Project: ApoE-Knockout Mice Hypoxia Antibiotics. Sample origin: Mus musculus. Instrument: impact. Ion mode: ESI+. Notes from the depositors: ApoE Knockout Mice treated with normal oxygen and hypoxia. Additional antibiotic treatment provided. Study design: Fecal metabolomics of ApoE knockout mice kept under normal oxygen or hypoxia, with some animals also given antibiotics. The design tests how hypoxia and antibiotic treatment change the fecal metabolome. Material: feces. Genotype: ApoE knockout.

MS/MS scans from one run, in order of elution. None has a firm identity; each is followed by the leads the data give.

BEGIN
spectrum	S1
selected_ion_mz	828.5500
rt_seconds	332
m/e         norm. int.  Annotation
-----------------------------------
126.022     76
146.982     708         C2H5NaO4P+
184.073     345
185.078     92
206.056     87          C5H14NNaO4P+
304.005     68
305.982     1000
306.980     143
420.255     77
566.551     119         C36H72NO3+
624.505     74
625.526     77
645.485     813
646.487     123
647.497     83
648.487     68
769.472     275
770.478     92
772.484     74
825.473     81
826.549     79
828.554     360
END
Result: Ion formula probably C46H80NNaO8P+. Confidence 0.74.

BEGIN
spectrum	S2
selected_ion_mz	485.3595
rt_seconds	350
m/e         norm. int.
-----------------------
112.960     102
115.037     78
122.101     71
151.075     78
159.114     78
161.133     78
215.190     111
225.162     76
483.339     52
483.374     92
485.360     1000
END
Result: Ion formula probably C29H50NaO4+. Another ion of the same compound would help confirm this.

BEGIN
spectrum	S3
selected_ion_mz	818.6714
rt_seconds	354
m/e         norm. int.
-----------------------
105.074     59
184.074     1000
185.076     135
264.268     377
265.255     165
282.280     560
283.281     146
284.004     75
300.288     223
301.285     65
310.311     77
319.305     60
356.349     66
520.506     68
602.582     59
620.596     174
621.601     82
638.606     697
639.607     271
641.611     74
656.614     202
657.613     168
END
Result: Neutral losses: C6H12O6 to 638.606. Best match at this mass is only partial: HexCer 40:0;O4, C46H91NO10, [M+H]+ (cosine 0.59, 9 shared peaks). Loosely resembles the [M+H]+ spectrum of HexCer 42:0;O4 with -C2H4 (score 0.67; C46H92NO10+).

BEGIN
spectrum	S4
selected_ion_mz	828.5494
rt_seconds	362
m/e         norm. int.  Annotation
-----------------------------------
104.106     143
146.982     841         C2H5NaO4P+
164.995     161
184.074     711
195.004     122
223.149     182         C17H19+
305.981     849
306.981     240
307.988     117
441.237     143
513.240     138         C27H39NaO6P+
615.500     109
623.503     245
643.468     138
645.485     1000
646.488     255
647.493     159
648.498     120
769.474     643         C43H71NaO8P+ loss of C3H9N
770.482     383         C43H72NaO8P+•
771.482     224         C42H71NNaO8P+•
828.556     581         precursor
END
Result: Likely formula C46H80NO8P ([M+Na]+, ion C46H80NNaO8P+). Confidence 0.74.

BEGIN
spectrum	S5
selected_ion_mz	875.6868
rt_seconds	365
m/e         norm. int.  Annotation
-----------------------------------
125.130     44
155.014     51
199.128     38
268.001     48
284.003     55
286.245     39
305.980     62
311.261     38
313.276     57          C19H37O3+
322.005     60
323.022     38
337.279     42
449.336     585         C29H46NaO2+
450.341     199
451.344     52
467.349     1000
468.352     211
469.359     43
490.352     99
565.253     39
601.514     38
666.484     59
END
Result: Ion formula probably C58H92NaO4+. Another ion of the same compound would help confirm this. Confidence 0.86.

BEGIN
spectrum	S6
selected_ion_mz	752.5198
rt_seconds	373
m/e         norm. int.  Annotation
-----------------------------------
86.094      57
121.104     41
124.997     41
135.118     108         C10H15+
146.982     716
164.991     63
184.011     44
184.074     1000        C5H15NO4P+
185.077     74
236.238     50          C16H30N+
547.469     81
549.495     129         C38H63NO+•
569.453     244
570.455     97
571.459     83
572.466     57
693.445     96          C39H66O8P+ loss of C3H9N
694.440     85          C38H65NO8P+ loss of C4H10
695.458     66
696.459     72          C38H67NO8P+ loss of C4H8
750.521     54
752.520     107         precursor
END
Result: Ion formula probably C42H75NO8P+. Confidence 0.50.

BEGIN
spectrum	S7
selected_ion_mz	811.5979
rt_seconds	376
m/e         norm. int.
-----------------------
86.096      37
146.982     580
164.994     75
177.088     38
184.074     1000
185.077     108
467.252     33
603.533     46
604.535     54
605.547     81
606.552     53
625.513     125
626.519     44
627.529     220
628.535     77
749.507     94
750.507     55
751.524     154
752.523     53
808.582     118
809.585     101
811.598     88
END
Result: A weak lead: PC 38:4, C46H84NO8P, [M+H]+. What was isolated is the M+1 isotope of that ion. Confidence 0.68.

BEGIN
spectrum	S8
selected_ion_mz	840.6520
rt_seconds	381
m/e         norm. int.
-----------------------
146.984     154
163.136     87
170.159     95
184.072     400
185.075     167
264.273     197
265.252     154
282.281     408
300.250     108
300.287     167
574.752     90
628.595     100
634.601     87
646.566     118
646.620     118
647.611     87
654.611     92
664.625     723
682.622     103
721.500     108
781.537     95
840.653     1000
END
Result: Neutral losses: C6H8O6 to 664.625.

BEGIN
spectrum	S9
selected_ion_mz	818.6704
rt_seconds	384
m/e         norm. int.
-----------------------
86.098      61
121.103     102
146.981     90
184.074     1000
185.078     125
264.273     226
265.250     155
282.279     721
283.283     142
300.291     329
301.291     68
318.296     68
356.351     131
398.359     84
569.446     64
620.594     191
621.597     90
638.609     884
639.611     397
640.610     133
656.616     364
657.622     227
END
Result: Neutral losses: C6H10O5 to 656.616, C6H12O6 to 638.609. By mass alone: 86.098 C5H12N+.

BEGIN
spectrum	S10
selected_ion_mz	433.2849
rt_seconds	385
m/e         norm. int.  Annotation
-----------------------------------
187.098     102         C12H13NO+•
188.107     512         C12H14NO+
189.112     83
202.123     129         C13H16NO+
203.119     363         C12H15N2O+
214.123     146         C14H16NO+
216.138     1000        C14H18NO+
217.142     200
231.150     490         C14H19N2O+
232.152     109
317.167     74          C21H21N2O+
333.161     95          C21H21N2O2+
349.190     75          C22H25N2O2+ loss of C6H12
375.206     585         C24H27N2O2+ loss of C4H10
376.211     220
377.222     355         C24H29N2O2+ loss of C4H8
378.224     93
389.223     80          C25H29N2O2+ loss of C3H8
416.258     186         C28H34NO2+ loss of NH3
417.258     108         C27H33N2O2+ loss of CH4
418.262     96
433.285     525         precursor
END
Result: Likely CCOc1ccc2c(c1)C(C)=CC(C)(C)N2c1cc(OCC)cc2c1NC(C)(C)C=C2C (C28H36N2O2, [M+H]+). Confidence 0.74.
Ranked candidates for C28H36N2O2 [M+H]+: 0.74 CCOc1ccc2c(c1)C(C)=CC(C)(C)N2c1cc(OCC)cc2c1NC(C)(C)C=C2C | 0.04 CCOc1ccc2c(c1)C(C)=CC(C)(C)N2c1c(OCC)ccc2c1C(C)=CC(C)(C)N2 | 0.22 something else

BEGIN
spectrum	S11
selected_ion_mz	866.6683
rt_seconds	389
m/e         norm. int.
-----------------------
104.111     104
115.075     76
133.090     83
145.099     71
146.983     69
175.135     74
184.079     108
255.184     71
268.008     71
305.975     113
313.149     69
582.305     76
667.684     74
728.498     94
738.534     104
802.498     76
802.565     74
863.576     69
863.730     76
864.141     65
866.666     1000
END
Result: Ion formula probably C48H93NNaO10+. Another ion of the same compound would help confirm this.

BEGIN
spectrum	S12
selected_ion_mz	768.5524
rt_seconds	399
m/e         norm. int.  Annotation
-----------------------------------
82.070      31
102.069     37
109.101     35
110.120     31
125.000     39
146.982     127
183.978     29
184.074     1000        C5H15NO4P+
185.075     109
195.063     29
230.134     33
269.183     31
284.184     38
339.296     38
399.217     31
526.329     36
626.521     31
627.528     43
723.510     31
727.470     32
766.232     39
768.562     31          precursor
END
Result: Likely formula C43H78NO8P ([M+H]+, ion C43H79NO8P+). Confidence 0.98.

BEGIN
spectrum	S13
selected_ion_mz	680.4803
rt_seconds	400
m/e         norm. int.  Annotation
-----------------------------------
175.131     87
184.075     126
268.267     96
299.259     74
439.204     201         C26H32O4P+
440.212     98
495.266     1000        C30H40O4P+
496.268     233
497.272     83
537.487     551
538.492     197
551.328     712         C34H48O4P+
552.328     384         C33H47NO4P+
553.336     134         C33H48NO4P+•
607.295     79
607.389     795         C38H56O4P+ loss of C4H11N
608.390     335
609.394     78
663.362     78
663.450     297         C42H64O4P+ loss of NH3
664.454     255         C41H63NO4P+ loss of CH4
665.422     92
END
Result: Ion formula probably C42H67NO4P+. Confidence 0.64.

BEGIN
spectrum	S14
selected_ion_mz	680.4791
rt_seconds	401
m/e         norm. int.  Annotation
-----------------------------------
97.101      39
184.073     75          C5H15NO4P+
225.223     39
239.233     46
268.266     44          C17H34NO+
311.168     40
439.204     346         C26H32O4P+
440.207     74
495.266     762         C30H40O4P+
496.269     260
497.266     85
537.486     304
538.492     182
539.501     51
551.327     1000        C34H48O4P+
552.333     327
553.335     101
607.389     490         C38H56O4P+ loss of C4H11N
608.395     172
610.399     60          C37H57NO4P+ loss of C5H10
663.451     344         C42H64O4P+ loss of NH3
664.457     115
END
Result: Likely Tris(2,4-di-tert-butylphenyl)phosphate, CC(C)(C)c1ccc(OP(=O)(Oc2ccc(C(C)(C)C)cc2C(C)(C)C)Oc2ccc(C(C)(C)C)cc2C(C)(C)C)c(C(C)(C)C)c1 (C42H63O4P, [M+NH4]+). Confidence 0.78.
Ranked candidates for C42H63O4P [M+NH4]+: 0.78 Tris(2,4-di-tert-butylphenyl)phosphate, CC(C)(C)c1ccc(OP(=O)(Oc2ccc(C(C)(C)C)cc2C(C)(C)C)Oc2ccc(C(C)(C)C)cc2C(C)(C)C)c(C(C)(C)C)c1 | 0.22 something else

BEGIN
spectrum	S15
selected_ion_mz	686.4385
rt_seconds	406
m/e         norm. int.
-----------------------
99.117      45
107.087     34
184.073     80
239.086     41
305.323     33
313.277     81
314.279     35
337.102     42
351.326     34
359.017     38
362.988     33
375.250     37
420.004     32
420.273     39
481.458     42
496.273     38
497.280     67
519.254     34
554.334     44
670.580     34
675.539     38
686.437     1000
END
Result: A weak lead: PS 30:2, C36H66NO10P, [M+H-H2O]+.

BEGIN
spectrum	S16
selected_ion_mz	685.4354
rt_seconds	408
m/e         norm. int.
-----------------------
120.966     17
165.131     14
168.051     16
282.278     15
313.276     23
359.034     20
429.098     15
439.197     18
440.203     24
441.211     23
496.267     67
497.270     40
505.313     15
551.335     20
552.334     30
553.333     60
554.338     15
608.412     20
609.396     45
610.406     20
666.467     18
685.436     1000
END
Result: Ion formula probably C42H63NaO4P+. Another ion of the same compound would help confirm this.

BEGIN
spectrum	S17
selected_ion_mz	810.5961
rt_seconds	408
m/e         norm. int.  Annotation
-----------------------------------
86.096      41          C5H12N+
124.999     51          C2H6O4P+
146.982     230
164.993     47
184.074     1000        C5H15NO4P+
185.075     76
186.077     69
526.322     32
623.482     33
625.512     80
626.515     41
627.526     56
628.530     47          C40H70NO4+
640.772     36
740.544     30
749.503     53
750.515     51
751.526     58          C43H76O8P+ loss of C3H9N
752.525     41          C42H75NO8P+ loss of C4H10
807.560     30
808.586     129
810.596     90          precursor
END
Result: Likely formula C46H84NO8P ([M+H]+, ion C46H85NO8P+). Confidence 0.89.

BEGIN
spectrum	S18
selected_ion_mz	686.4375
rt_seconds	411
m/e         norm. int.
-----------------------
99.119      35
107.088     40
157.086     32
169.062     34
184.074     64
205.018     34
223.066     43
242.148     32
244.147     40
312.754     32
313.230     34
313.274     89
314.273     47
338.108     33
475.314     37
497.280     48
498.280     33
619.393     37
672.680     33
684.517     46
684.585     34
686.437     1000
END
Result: A weak lead: PS 30:2, C36H66NO10P, [M+H-H2O]+.

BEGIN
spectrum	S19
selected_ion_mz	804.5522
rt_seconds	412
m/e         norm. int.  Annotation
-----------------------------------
86.097      58          C5H12N+
93.070      51          C7H9+
146.983     459
184.073     1000        C5H15NO4P+
282.285     50
313.271     66
314.278     49
318.300     90          C18H40NO3+
343.269     68
441.234     74
599.493     100
621.484     403
622.488     170
623.498     86
623.626     73
625.506     73
743.459     59
745.475     263
746.482     55          C42H69NO8P+ loss of C4H10
747.478     55
802.539     56
804.546     235         precursor
END
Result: A weak lead: PC 38:7, C46H78NO8P, [M+H]+. Confidence 0.62.

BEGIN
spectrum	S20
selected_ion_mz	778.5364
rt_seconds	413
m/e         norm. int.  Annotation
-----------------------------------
86.094      24
125.000     24
133.103     22
146.982     157
164.992     22
184.074     1000        C5H15NO4P+
185.079     39
573.494     21
575.501     26
576.510     24
595.473     30
596.471     25
597.483     79
598.486     29
719.467     38
721.480     127         C41H70O8P+ loss of C3H7N
722.476     25
778.541     34          precursor
END
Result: Likely formula C44H76NO8P ([M+H]+, ion C44H77NO8P+). Likely class: Glycerophospholipids. Confidence 0.88.

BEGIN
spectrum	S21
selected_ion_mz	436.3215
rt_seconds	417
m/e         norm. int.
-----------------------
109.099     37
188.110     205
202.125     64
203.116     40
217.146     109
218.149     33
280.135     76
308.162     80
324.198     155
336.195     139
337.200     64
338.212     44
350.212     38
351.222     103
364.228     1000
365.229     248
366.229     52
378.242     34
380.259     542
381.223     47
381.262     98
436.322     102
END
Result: Neutral losses: C4H8 to 380.259. Ranked ion formulas (unconfirmed): C29H42NO2+ (58% of fragment height). If right, neutral C29H41NO2, [M+H]+. If C29H42NO2+: fragment formulas: 380.259 C25H34NO2+, 364.228 C24H30NO2+, 338.212 C22H28NO2+, 336.195 C22H26NO2+, 324.198 C21H26NO2+, 280.135 C18H18NO2+.

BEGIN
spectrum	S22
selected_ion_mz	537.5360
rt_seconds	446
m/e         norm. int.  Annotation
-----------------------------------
89.063      55
104.995     40
247.228     39
254.243     38
256.264     48          C16H34NO+
264.267     58
265.276     74
271.279     38
281.294     114         C18H37N2+
282.279     1000        C18H36NO+
283.284     227
297.214     39
299.306     142         C18H39N2O+
469.344     44
537.536     59          precursor
END
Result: [M+H]+ of C34H68N2O2; a weak lead is N-[2-(hexadecanoylamino)ethyl]hexadecanamide, CCCCCCCCCCCCCCCC(=O)NCCNC(=O)CCCCCCCCCCCCCCC or something close to it. Confidence 0.65.
Ranked candidates for C34H68N2O2 [M+H]+: 0.65 N-[2-(hexadecanoylamino)ethyl]hexadecanamide, CCCCCCCCCCCCCCCC(=O)NCCNC(=O)CCCCCCCCCCCCCCC | 0.35 something else
